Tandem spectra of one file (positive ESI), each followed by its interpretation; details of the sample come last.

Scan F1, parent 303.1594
81.070	172 C6H9+
93.070	186 C7H9+
95.086	228 C7H11+
107.086	220 C8H11+
109.101	156 C8H13+
121.101	159
133.101	172
135.081	153 C9H11O+
137.096	243 C9H13O+
145.101	155 C11H13+
157.101	153 C12H13+
159.117	161 C12H15+
161.096	147 C11H13O+
174.055	477
201.127	148 C14H17O+
243.138	240 C16H19O2+ loss of C2H4O2
257.153	195 C17H21O2+ loss of CH2O2
261.149	433 C16H21O3+ loss of C2H2O
285.113	186
285.149	366 C18H21O3+ loss of H2O
285.185	255
303.159	999 C18H23O4+ precursor
ID: The ion is C18H23O4+. (p = 0.98). Retention time: 485 s.

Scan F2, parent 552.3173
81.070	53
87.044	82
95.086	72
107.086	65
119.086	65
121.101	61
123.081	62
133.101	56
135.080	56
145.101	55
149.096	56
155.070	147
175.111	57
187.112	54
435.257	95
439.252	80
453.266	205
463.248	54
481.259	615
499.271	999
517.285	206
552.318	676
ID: Ion C29H46NO9+, likely [M+NH4]+ of C29H42O9; structure open. Retention time: 483 s.

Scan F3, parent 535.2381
87.044	458 C4H7O2+
97.065	36
105.055	83 C4H9O3+
107.085	35
119.086	30
155.070	999 C8H11O3+
173.081	225 C8H13O4+
191.091	112 C8H15O5+
241.106	74 C12H17O5+
259.117	176 C12H19O6+
277.128	68 C12H21O7+
345.154	50 C16H25O8+
517.302	89
535.233	31 C24H39O13+ precursor
ID: [M+H]+ of C24H38O13, probably CC(O)CC(=O)OC(C)CC(=O)OC(C)CC(=O)OC(C)CC(=O)OC(C)CC(=O)OC(C)CC(=O)O. (p = 0.72). Retention time: 486 s.
Possible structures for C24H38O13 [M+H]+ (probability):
- 0.72 CC(O)CC(=O)OC(C)CC(=O)OC(C)CC(=O)OC(C)CC(=O)OC(C)CC(=O)OC(C)CC(=O)O
- 0.28 other

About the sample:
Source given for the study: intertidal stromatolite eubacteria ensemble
Instrument: Q Exactive
Study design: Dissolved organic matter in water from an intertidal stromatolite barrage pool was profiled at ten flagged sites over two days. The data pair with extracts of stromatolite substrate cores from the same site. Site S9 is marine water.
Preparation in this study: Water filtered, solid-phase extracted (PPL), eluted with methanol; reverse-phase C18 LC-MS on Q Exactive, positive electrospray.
Setting: stromatolite barrage pool
Site: S6
Method: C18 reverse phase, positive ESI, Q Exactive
Material: pool water (dissolved organic matter)
Project: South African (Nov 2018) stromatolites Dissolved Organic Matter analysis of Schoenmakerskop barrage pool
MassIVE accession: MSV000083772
